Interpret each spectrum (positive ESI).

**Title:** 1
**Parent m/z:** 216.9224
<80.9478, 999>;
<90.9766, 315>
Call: Likely salt cluster ion: C2O2ClF3Na3+. A better scan would help confirm this. (p = 0.95). It comes off at 13.5 min.

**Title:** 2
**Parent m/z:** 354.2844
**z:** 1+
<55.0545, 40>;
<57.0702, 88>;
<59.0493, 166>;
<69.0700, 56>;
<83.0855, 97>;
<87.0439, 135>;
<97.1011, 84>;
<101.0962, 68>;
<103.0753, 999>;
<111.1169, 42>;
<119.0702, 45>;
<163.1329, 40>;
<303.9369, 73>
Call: C17H40NO6+; most likely C17H36O6 as [M+NH4]+. No structure assigned. Likely class: Organooxygen compounds. (p = 0.89). It comes off at 13.9 min.
Fragment ions: 163.1329 = C8H19O3+; 119.0702 = C5H11O3+; 111.1169 = C8H15+; 103.0753 = C5H11O2+; 101.0962 = C6H13O+; 97.1011 = C7H13+; 87.0439 = C4H7O2+; 83.0855 = C6H11+; 69.0700 = C5H9+; 59.0493 = C3H7O+; 57.0702 = C4H9+; 55.0545 = C4H7+
Ranked candidates for C17H36O6 [M+NH4]+: CCCCOCCOCCOCOCCOCCOCCCC, p=0.37; other, p=0.63

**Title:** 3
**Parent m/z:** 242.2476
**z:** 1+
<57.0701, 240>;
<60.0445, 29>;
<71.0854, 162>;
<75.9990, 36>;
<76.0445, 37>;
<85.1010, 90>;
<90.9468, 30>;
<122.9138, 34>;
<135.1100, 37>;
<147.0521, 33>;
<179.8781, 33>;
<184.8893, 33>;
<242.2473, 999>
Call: Best ion formula, uncertain: C15H32NO+. This spectrum alone may not be enough to confirm it. (p = 0.82). It comes off at 14.0 min.
Fragment ions: 242.2473 = C15H32NO+ (precursor); 85.1010 = C6H13+; 71.0854 = C5H11+; 60.0445 = C2H6NO+; 57.0701 = C4H9+

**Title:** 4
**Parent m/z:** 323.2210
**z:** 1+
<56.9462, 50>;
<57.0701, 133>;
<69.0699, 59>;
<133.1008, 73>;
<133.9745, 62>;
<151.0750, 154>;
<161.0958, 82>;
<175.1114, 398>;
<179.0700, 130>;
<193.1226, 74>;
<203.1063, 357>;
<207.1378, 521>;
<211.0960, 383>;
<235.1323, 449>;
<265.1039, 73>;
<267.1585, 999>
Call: C19H31O4+; most likely C19H30O4 as [M+H]+. No structure assigned. (p = 0.87). It comes off at 13.6 min.
Fragment ions: 267.1585 = C15H23O4+; 235.1323 = C14H19O3+; 211.0960 = C11H15O4+; 207.1378 = C13H19O2+; 193.1226 = C12H17O2+; 179.0700 = C10H11O3+; 175.1114 = C12H15O+; 161.0958 = C11H13O+; 151.0750 = C9H11O2+; 133.1008 = C10H13+; 69.0699 = C5H9+; 57.0701 = C4H9+

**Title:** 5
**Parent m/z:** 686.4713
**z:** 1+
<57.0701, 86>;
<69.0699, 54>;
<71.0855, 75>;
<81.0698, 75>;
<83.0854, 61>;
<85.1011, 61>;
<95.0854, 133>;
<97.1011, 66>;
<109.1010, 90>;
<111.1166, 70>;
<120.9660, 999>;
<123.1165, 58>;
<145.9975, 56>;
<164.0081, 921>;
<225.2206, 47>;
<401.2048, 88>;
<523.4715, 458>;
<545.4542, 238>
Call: The ion is C35H70NNaO8P+. Likely class: Glycerophospholipids. (p = 0.97). It comes off at 13.9 min.
Fragment ions: 545.4542 = C33H62NaO4+; 523.4715 = C33H63O4+; 401.2048 = C18H35NaO6P+; 225.2206 = C15H29O+; 164.0081 = C2H8NNaO4P+; 145.9975 = C2H6NNaO3P+; 123.1165 = C9H15+; 111.1166 = C8H15+; 109.1010 = C8H13+; 97.1011 = C7H13+; 95.0854 = C7H11+; 85.1011 = C6H13+; 83.0854 = C6H11+; 81.0698 = C6H9+; 71.0855 = C5H11+; 69.0699 = C5H9+; 57.0701 = C4H9+

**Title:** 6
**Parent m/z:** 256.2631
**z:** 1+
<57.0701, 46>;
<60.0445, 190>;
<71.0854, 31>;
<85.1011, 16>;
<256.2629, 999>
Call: Likely N-tetradecylacetamide, CCCCCCCCCCCCCCNC(C)=O or a close isomer (C16H33NO, [M+H]+). (p = 0.74). It comes off at 14.0 min.
Fragment ions: 256.2629 = C16H34NO+ (precursor); 85.1011 = C6H13+; 71.0854 = C5H11+; 60.0445 = C2H6NO+; 57.0701 = C4H9+
Ranked candidates for C16H33NO [M+H]+: N-tetradecylacetamide, CCCCCCCCCCCCCCNC(C)=O, p=0.74; other, p=0.26

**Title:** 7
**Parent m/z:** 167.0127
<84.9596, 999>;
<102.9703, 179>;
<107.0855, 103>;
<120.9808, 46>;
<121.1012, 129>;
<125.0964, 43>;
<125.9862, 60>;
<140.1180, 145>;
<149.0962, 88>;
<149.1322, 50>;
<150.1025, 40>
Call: Unassigned. It comes off at 13.8 min.

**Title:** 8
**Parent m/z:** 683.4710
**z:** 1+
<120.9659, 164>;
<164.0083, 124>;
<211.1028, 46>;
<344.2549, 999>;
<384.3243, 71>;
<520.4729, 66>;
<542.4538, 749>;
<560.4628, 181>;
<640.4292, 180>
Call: A weak lead: PE-Cer 33:2;O3, C35H69N2O7P, [M+Na]+. This ion alone may not settle the call. (p = 0.61). It comes off at 14.1 min.
Fragment ions: 640.4292 = C33H64NNaO7P+; 560.4628 = C33H63NNaO4+; 542.4538 = C33H61NNaO3+; 520.4729 = C33H62NO3+; 384.3243 = C24H43NNaO+; 344.2549 = C20H35NNaO2+; 164.0083 = C2H8NNaO4P+

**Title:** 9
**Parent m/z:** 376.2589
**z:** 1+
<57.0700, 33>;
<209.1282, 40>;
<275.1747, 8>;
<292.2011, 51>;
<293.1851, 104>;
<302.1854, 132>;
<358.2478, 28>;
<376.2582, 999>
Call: Likely CC(C)(C)C(=O)Nc1cc(NC(=O)C(C)(C)C)cc(NC(=O)C(C)(C)C)c1 (C21H33N3O3, [M+H]+). Likely class: Benzene and substituted derivatives. (p = 0.76). It comes off at 13.7 min.
Fragment ions: 376.2582 = C21H34N3O3+ (precursor); 358.2478 = C21H32N3O2+; 302.1854 = C17H24N3O2+; 293.1851 = C16H25N2O3+; 292.2011 = C16H26N3O2+ from *Nc1cc(NC(=O)C(C)(C)C)cc(NC(=O)C(C)(C)C)c1; 275.1747 = C16H23N2O2+ from *c1cc(NC(=O)C(C)(C)C)cc(NC(=O)C(C)(C)C)c1; 209.1282 = C11H17N2O2+; 57.0700 = C4H9+ from *C(C)(C)C
Ranked candidates for C21H33N3O3 [M+H]+: CC(C)(C)C(=O)Nc1cc(NC(=O)C(C)(C)C)cc(NC(=O)C(C)(C)C)c1, p=0.76; other, p=0.24

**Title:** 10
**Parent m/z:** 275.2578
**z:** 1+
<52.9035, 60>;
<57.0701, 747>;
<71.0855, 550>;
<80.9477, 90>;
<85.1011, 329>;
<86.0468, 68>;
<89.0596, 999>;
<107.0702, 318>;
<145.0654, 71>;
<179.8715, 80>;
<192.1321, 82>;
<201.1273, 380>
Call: Likely 2-(2-dodecoxyethoxy)ethanol, CCCCCCCCCCCCOCCOCCO or a close isomer (C16H34O3, [M+H]+). Likely class: Organooxygen compounds. (p = 0.75). It comes off at 13.5 min.
Fragment ions: 107.0702 = C4H11O3+; 85.1011 = C6H13+; 71.0855 = C5H11+; 57.0701 = C4H9+
Ranked candidates for C16H34O3 [M+H]+: 2-(2-dodecoxyethoxy)ethanol, CCCCCCCCCCCCOCCOCCO, p=0.75; other, p=0.25

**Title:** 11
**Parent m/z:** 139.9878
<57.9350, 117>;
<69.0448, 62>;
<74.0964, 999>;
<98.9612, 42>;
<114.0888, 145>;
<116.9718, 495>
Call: Unassigned. It comes off at 14.0 min.

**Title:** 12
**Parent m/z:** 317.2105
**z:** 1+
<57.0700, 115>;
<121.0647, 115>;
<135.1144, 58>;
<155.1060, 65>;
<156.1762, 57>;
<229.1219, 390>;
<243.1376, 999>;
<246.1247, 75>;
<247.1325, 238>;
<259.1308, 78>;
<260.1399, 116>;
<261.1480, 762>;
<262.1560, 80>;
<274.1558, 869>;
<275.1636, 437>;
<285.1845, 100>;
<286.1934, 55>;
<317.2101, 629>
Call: Neutral losses: CH4O to 285.1845, C3H6 to 275.1636, C4H8 to 261.1480. Formula candidates: C20H29O3+, score 0.84. Under C20H29O3+: assigned ions: 285.1845 C19H25O2+, 275.1636 C17H23O3+, 261.1480 C16H21O3+, 247.1325 C15H19O3+, 243.1376 C16H19O2+, 229.1219 C15H17O2+, 155.1060 C9H15O2+, 121.0647 C8H9O+, 57.0700 C4H9+. It comes off at 13.7 min.

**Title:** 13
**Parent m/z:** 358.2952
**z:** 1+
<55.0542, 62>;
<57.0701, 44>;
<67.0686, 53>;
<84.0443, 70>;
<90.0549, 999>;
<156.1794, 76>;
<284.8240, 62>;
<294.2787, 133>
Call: Best ion formula, uncertain: C20H40NO4+. Likely class: Carboxylic acids and derivatives. (p = 0.79). It comes off at 13.8 min.
Fragment ions: 294.2787 = C19H36NO+; 90.0549 = C3H8NO2+; 84.0443 = C4H6NO+; 57.0701 = C4H9+; 55.0542 = C4H7+

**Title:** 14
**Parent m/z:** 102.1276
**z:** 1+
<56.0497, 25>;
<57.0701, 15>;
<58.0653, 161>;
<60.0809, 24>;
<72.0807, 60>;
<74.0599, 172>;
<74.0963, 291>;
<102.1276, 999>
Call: C6H16N+; most likely C6H15N as [M+H]+. No structure assigned. Likely class: Organonitrogen compounds. (p = 0.89). It comes off at 14.0 min.
Fragment ions: 102.1276 = C6H16N+ (precursor); 74.0963 = C4H12N+; 72.0807 = C4H10N+; 60.0809 = C3H10N+; 58.0653 = C3H8N+; 57.0701 = C4H9+
Ranked candidates for C6H15N [M+H]+: Triethylamine, CCN(CC)CC, p=0.44; other, p=0.56

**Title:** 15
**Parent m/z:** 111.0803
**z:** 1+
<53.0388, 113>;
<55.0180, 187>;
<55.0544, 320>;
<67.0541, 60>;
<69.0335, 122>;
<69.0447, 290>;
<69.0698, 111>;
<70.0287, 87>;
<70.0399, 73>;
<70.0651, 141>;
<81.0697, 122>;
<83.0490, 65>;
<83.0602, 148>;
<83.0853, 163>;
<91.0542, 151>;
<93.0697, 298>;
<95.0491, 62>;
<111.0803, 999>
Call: Neutral losses: H2O to 93.0697, CO to 83.0853, CH2O to 81.0697, C4H8 to 55.0180. Low-mass fragments fit 95.0491 C6H7O+, 93.0697 C7H9+, 83.0853 C6H11+, 83.0602 C4H7N2+, 83.0490 C5H7O+, 81.0697 C6H9+, 70.0651 C4H8N+, 70.0399 C2H4N3+, 69.0698 C5H9+, 69.0447 C3H5N2+, 69.0335 C4H5O+, 67.0541 C5H7+, 55.0544 C4H7+, 55.0180 C3H3O+, 53.0388 C4H5+. Commonly read as 70.0651 (proline immonium), though other structures fit. It comes off at 13.9 min.

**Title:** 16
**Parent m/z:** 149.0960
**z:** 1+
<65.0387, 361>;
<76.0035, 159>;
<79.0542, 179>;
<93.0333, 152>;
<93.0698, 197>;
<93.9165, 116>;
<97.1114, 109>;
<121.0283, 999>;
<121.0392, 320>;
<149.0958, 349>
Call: The ion is C10H13O+. It comes off at 13.9 min.

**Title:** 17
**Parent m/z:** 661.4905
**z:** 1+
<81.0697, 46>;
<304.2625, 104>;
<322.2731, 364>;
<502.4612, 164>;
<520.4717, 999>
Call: Likely the lipid PE-Cer 33:2;O3 (C35H69N2O7P, [M+H]+). (p = 0.75). It comes off at 14.0 min.
Fragment ions: 520.4717 = C33H62NO3+; 502.4612 = C33H60NO2+; 322.2731 = C20H36NO2+; 304.2625 = C20H34NO+; 81.0697 = C6H9+

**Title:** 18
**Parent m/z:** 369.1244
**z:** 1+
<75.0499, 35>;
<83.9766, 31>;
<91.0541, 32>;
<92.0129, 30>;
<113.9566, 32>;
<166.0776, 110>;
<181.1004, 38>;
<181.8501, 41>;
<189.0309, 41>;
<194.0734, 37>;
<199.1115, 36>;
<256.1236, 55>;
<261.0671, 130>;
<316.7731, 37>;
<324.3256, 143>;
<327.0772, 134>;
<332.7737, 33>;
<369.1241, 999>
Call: The ion is C21H22O4P+. (p = 0.92). It comes off at 13.6 min.
Fragment ions: 369.1241 = C21H22O4P+ (precursor); 327.0772 = C18H16O4P+; 261.0671 = C14H14O3P+; 256.1236 = C20H16+•; 199.1115 = C14H15O+; 189.0309 = C7H10O4P+; 181.1004 = C14H13+; 166.0776 = C13H10+•; 91.0541 = C7H7+

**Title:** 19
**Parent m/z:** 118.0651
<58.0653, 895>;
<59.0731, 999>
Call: The ion is C8H8N+. It comes off at 13.6 min.

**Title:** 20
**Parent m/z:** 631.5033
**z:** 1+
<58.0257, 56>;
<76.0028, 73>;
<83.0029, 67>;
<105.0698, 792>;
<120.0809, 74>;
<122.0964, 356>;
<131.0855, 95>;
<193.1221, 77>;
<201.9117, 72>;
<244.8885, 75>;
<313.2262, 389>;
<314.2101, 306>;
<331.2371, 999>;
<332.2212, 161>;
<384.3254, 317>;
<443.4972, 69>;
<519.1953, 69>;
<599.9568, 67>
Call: Formula candidates: C38H67N2O5+, score 0.57. Under C38H67N2O5+: assigned ions: 384.3254 C26H42NO+, 332.2212 C20H30NO3+, 331.2371 C20H31N2O2+, 314.2101 C20H28NO2+, 313.2262 C20H29N2O+, 193.1221 C12H17O2+, 131.0855 C10H11+, 122.0964 C8H12N+, 120.0809 C8H10N+, 105.0698 C8H9+, 76.0028 CH2NO3+. It comes off at 13.8 min.

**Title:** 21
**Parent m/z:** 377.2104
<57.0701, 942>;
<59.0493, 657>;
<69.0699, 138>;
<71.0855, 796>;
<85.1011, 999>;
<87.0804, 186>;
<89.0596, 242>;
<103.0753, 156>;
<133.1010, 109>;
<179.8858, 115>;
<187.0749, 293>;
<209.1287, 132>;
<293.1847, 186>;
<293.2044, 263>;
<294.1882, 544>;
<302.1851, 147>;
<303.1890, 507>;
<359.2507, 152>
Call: Low-mass fragments fit 133.1010 C10H13+, 103.0753 C5H11O2+, 89.0596 C4H9O2+, 87.0804 C5H11O+, 85.1011 C6H13+, 71.0855 C5H11+, 69.0699 C5H9+, 59.0493 C3H7O+, 57.0701 C4H9+. Commonly read as 89.0596 (polyethylene glycol unit), though other structures fit. Formula candidates: C25H29O3+, score 0.38; C17H33N2O5S+, score 0.28. It comes off at 14.0 min.

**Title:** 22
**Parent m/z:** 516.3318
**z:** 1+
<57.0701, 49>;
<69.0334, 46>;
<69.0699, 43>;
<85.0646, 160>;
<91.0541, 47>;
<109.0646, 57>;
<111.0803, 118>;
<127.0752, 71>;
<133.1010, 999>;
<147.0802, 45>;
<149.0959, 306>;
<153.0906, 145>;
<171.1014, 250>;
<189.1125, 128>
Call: C30H46NO6+; most likely C30H42O6 as [M+NH4]+. No structure assigned. (p = 0.73). It comes off at 13.9 min.
Fragment ions: 189.1125 = C9H17O4+; 171.1014 = C9H15O3+; 153.0906 = C9H13O2+; 149.0959 = C10H13O+; 147.0802 = C10H11O+; 133.1010 = C10H13+; 127.0752 = C7H11O2+; 111.0803 = C7H11O+; 109.0646 = C7H9O+; 91.0541 = C7H7+; 85.0646 = C5H9O+; 69.0699 = C5H9+; 69.0334 = C4H5O+; 57.0701 = C4H9+

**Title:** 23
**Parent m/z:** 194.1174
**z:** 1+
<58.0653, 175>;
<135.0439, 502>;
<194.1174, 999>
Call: [M]+ of C11H16NO2; a weak lead is (4-carboxyphenyl)methyl-trimethylazanium, C[N+](C)(C)Cc1ccc(C(=O)O)cc1 or something close to it. (p = 0.52). It comes off at 13.6 min.
Fragment ions: 194.1174 = C11H16NO2+ (precursor); 135.0439 = C8H7O2+; 58.0653 = C3H8N+
Ranked candidates for C11H16NO2 [M]+: (4-carboxyphenyl)methyl-trimethylazanium, C[N+](C)(C)Cc1ccc(C(=O)O)cc1, p=0.35; (3-carboxyphenyl)methyl-trimethylazanium, C[N+](C)(C)Cc1cccc(C(=O)O)c1, p=0.06; other, p=0.59

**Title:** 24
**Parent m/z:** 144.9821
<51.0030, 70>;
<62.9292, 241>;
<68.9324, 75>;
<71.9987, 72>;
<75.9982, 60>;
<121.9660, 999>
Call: Reads as inorganic or metal-containing ion. (p = 0.65). It comes off at 14.0 min.

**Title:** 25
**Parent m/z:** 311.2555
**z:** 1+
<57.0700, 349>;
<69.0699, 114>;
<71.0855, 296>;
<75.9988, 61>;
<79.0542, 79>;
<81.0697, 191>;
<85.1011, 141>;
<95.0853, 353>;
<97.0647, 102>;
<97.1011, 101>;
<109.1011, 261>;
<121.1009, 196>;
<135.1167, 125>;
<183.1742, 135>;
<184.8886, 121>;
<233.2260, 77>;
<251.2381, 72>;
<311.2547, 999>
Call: Low-mass fragments fit 109.1011 C8H13+, 97.1011 C7H13+, 97.0647 C6H9O+, 95.0853 C7H11+, 85.1011 C6H13+, 81.0697 C6H9+, 79.0542 C6H7+, 71.0855 C5H11+, 69.0699 C5H9+, 57.0700 C4H9+. It comes off at 13.5 min.

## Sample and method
Species: Bacteroides thetaiotaomicron
Preparation in this study: Bacterial cultures grown anaerobically in minimal medium with alkyne palmitic acid or 13C-labelled precursors; lipids analysed by LC-MS/MS on Q Exactive HF (ddMS2) and TSQ Quantis (PRM), positive mode.
Sample metadata: strain: VPI-5482; method: positive mode, data-dependent MS2; genotype: wild type; treatment: alkyne palmitic acid
Study: Labeled B. thetaiotaomicron sphingolipids and host systems
